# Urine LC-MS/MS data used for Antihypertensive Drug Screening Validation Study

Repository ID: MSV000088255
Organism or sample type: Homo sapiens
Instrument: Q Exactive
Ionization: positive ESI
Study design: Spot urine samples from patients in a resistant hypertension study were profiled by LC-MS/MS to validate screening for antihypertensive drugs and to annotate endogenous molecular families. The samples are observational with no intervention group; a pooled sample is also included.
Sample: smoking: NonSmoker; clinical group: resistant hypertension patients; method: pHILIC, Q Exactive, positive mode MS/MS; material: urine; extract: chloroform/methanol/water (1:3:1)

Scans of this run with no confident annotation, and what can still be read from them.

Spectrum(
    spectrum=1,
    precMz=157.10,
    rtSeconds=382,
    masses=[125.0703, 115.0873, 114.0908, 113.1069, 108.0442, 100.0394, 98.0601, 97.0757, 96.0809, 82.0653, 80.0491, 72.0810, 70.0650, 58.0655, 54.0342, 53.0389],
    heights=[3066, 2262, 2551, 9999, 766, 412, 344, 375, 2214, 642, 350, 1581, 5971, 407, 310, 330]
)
No annotation.

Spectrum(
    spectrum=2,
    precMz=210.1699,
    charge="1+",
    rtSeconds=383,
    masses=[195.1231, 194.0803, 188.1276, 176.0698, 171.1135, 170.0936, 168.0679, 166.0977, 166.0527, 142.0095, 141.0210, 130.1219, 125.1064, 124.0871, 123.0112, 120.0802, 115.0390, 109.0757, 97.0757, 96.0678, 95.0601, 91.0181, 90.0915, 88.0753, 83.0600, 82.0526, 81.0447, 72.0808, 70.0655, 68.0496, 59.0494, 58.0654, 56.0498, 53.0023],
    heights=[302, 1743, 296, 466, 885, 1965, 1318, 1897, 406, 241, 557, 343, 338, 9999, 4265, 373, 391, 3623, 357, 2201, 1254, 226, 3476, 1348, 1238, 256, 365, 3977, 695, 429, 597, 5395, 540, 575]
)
Low-mass fragments fit 124.0871 C6H10N3+, 109.0757 C6H9N2+, 95.0601 C5H7N2+, 90.0915 C4H12NO+, 83.0600 C4H7N2+.

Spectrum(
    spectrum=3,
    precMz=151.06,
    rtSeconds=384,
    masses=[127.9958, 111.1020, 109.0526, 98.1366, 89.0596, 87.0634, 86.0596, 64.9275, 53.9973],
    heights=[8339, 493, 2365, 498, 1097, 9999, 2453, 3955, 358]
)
Low-mass fragments fit 89.0596 C4H9O2+, 86.0596 C4H8NO+.
